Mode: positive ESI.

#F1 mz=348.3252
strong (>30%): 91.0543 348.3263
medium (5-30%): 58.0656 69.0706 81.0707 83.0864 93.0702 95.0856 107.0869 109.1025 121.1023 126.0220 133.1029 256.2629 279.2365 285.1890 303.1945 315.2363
Likely formula C23H42NO ([M]+, ion C23H42NO+). Likely class: Benzene and substituted derivatives. Estimated probability 0.85. Retention 270 s.
Possible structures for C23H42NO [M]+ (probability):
  C[N+](C)(CCCCCCCCCCCCCCO)Cc1ccccc1 (in silico) (0.17)
  none of these (0.83)
Annotated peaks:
  m/z 348.3263 C23H42NO+ (precursor)
  m/z 256.2629 C16H34NO+ loss of C7H8
  m/z 121.1023 C9H13+
  m/z 95.0856 C7H11+
  m/z 93.0702 C7H9+
  m/z 91.0543 C7H7+
  m/z 83.0864 C6H11+
  m/z 81.0707 C6H9+
  m/z 69.0706 C5H9+
  m/z 58.0656 C3H8N+

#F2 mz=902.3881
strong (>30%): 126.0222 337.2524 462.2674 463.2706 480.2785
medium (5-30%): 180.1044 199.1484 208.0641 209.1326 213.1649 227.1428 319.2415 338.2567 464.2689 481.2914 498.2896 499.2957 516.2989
Unassigned. Retention 204 s.

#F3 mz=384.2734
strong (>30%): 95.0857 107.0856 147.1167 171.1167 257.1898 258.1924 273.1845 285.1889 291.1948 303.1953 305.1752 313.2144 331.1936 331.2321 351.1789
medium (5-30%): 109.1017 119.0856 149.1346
Likely formula C21H34O5 ([M+NH4]+, ion C21H38NO5+). Retention 237 s.

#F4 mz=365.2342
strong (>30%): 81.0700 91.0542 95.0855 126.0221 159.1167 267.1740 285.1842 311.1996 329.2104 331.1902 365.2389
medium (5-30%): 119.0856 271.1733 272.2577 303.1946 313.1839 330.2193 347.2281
Best ion formula, uncertain: C21H33O5+. Estimated probability 0.70. Retention 204 s.
Possible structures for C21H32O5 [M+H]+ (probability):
  3a,11b,21-Trihydroxy-20-oxo-5b-pregnan-18-al, CC12CCC(O)CC1CCC1C2C(O)CC2(C=O)C(C(=O)CO)CCC12 (0.07)
  Tetrahydrocortisone, CC12CCC(O)CC1CCC1C2C(=O)CC2(C)C1CCC2(O)C(=O)CO (0.06)
  none of these (0.87)
Annotated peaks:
  m/z 331.1902 C20H27O4+ loss of CH6O
  m/z 330.2193 C21H30O3+•
  m/z 329.2104 C21H29O3+ loss of 2 H2O
  m/z 311.1996 C21H27O2+ loss of 3 H2O
  m/z 303.1946 C19H27O3+ loss of C2H6O2
  m/z 285.1842 C19H25O2+ loss of C2H8O3
  m/z 267.1740 C19H23O+ loss of C2H10O4
  m/z 159.1167 C12H15+
  m/z 119.0856 C9H11+
  m/z 95.0855 C7H11+
  m/z 91.0542 C7H7+
  m/z 81.0700 C6H9+

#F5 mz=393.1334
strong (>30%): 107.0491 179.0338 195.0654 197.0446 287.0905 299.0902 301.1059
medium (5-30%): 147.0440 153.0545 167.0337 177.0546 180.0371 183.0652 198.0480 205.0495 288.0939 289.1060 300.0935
Tentatively methylphelligrin A, COc1cc2c(c(O)c1Cc1ccccc1O)C(=O)CC(c1ccc(O)cc1)O2 or a related isomer (C23H20O6, [M+H]+). Likely class: Diarylheptanoids. Estimated probability 0.51. Retention 296 s.
Possible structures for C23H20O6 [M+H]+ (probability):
  COc1cc(O)c(Cc2ccccc2O)c(O)c1C(=O)C=Cc1ccc(O)cc1 (0.17)
  methylphelligrin A, COc1cc2c(c(O)c1Cc1ccccc1O)C(=O)CC(c1ccc(O)cc1)O2 (0.14)
  Methylphelligrin B, COc1cc(O)c2c(c1Cc1ccccc1O)OC(c1ccc(O)cc1)CC2=O (0.11)
  COc1cc(O)c(Cc2ccccc2O)c2c1C(=O)CC(c1ccc(O)cc1)O2 (in silico) (0.10)
  none of these (0.48)
Annotated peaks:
  m/z 301.1059 C17H17O5+ loss of C6H4O
  m/z 299.0902 C17H15O5+ loss of C6H6O
  m/z 289.1060 C16H17O5+
  m/z 287.0905 C16H15O5+
  m/z 205.0495 C11H9O4+
  m/z 197.0446 C9H9O5+
  m/z 195.0654 C10H11O4+
  m/z 183.0652 C9H11O4+
  m/z 179.0338 C9H7O4+
  m/z 177.0546 C10H9O3+
  m/z 167.0337 C8H7O4+
  m/z 153.0545 C8H9O3+
  m/z 147.0440 C9H7O2+
  m/z 107.0491 C7H7O+

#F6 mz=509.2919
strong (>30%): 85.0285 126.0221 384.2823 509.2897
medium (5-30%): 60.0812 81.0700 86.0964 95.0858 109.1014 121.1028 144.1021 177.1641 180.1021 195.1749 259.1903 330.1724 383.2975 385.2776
Likely formula C23H44N2O8S ([M+H]+, ion C23H45N2O8S+). Likely class: Fatty Acyls. Estimated probability 0.90. Retention 201 s.
Possible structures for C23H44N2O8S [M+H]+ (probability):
  C[N+](C)(C)CC(CC(=O)[O-])OC(=O)CCCCCCCCCCCCC(=O)NCCS(=O)(=O)O (in silico) (0.21)
  none of these (0.79)
Annotated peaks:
  m/z 509.2897 C23H45N2O8S+ (precursor)
  m/z 385.2776 C22H41O3S+
  m/z 330.1724 C16H28NO4S+
  m/z 259.1903 C14H27O4+
  m/z 195.1749 C13H23O+
  m/z 180.1021 C10H14NO2+
  m/z 177.1641 C13H21+
  m/z 144.1021 C7H14NO2+
  m/z 126.0221 C2H8NO3S+
  m/z 109.1014 C8H13+
  m/z 95.0858 C7H11+
  m/z 86.0964 C5H12N+
  m/z 85.0285 C4H5O2+
  m/z 81.0700 C6H9+
  m/z 60.0812 C3H10N+

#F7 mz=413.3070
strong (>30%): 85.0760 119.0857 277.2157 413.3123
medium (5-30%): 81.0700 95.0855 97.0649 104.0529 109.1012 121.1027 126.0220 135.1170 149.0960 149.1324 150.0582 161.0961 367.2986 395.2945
Small ions: 149.1324 C11H17+, 135.1170 C10H15+, 119.0857 C9H11+, 109.1012 C8H13+, 95.0855 C7H11+, 85.0760 C4H9N2+, 81.0700 C6H9+. Retention 338 s.

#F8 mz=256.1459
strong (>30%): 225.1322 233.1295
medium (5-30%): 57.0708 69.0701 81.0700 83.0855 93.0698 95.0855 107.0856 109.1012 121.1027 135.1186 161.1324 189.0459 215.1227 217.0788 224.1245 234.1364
Small ions: 161.1324 C12H17+, 109.1012 C8H13+, 107.0856 C8H11+, 95.0855 C7H11+, 93.0698 C7H9+, 83.0855 C6H11+, 81.0700 C6H9+, 69.0701 C5H9+, 57.0708 C4H9+. Retention 305 s.

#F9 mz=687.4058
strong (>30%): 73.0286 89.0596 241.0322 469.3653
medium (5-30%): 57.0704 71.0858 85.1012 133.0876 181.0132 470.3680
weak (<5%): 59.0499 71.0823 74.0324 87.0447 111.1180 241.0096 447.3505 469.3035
Likely formula C37H60O10 ([M+Na]+, ion C37H60NaO10+). This ion alone may not settle the call. Estimated probability 0.72. Retention 339 s.
Annotated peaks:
  m/z 241.0322 C8H10NaO7+
  m/z 241.0096 C11H6NaO5+
  m/z 181.0132 C8H5O5+
  m/z 85.1012 C6H13+
  m/z 73.0286 C3H5O2+
  m/z 71.0858 C5H11+
  m/z 57.0704 C4H9+

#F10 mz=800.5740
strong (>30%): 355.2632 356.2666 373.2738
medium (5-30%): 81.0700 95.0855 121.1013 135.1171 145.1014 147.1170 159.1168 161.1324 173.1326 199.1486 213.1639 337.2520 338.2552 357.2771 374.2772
Small ions: 173.1326 C13H17+, 161.1324 C12H17+, 159.1168 C12H15+, 147.1170 C11H15+, 145.1014 C11H13+, 135.1171 C10H15+, 121.1013 C9H13+, 95.0855 C7H11+, 81.0700 C6H9+. Retention 239 s.

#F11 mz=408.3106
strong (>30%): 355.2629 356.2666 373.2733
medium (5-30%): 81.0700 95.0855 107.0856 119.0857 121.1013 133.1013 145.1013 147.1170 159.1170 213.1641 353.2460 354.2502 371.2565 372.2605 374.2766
Likely formula C24H38O4 ([M+NH4]+, ion C24H42NO4+). Likely class: Steroids and steroid derivatives. Estimated probability 0.72. Retention 232 s.
Possible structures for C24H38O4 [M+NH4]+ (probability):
  Apocholic acid, CC(CCC(=O)O)C1CCC2=C3CCC4CC(O)CCC4(C)C3CC(O)C21C (0.27)
  7alpha-hydroxy-3-oxo-5beta-cholan-24-oate, CC(CCC(=O)O)C1CCC2C3C(O)CC4CC(=O)CCC4(C)C3CCC12C (0.16)
  none of these (0.57)
Annotated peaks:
  m/z 373.2733 C24H37O3+ loss of H2O + NH3
  m/z 355.2629 C24H35O2+ loss of 2 H2O + NH3
  m/z 213.1641 C16H21+
  m/z 159.1170 C12H15+
  m/z 147.1170 C11H15+
  m/z 145.1013 C11H13+
  m/z 133.1013 C10H13+
  m/z 121.1013 C9H13+
  m/z 119.0857 C9H11+
  m/z 107.0856 C8H11+
  m/z 95.0855 C7H11+
  m/z 81.0700 C6H9+

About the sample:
Sample origin: Mus musculus
Mass spectrometer: Q-Exactive
Preparation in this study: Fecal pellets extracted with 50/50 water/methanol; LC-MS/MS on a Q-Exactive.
Genotype: LDLR knockout
Treatment: room air control
Time: collection 3
Cage: 3
Material: feces
Setting: On counter
Extract: 50/50 water/methanol
Latitude and longitude as deposited: 32.84 N, 117.26 W
Medium: high-fat diet
Dose: 8 weeks
Study: Mouse Fecal Metabolites
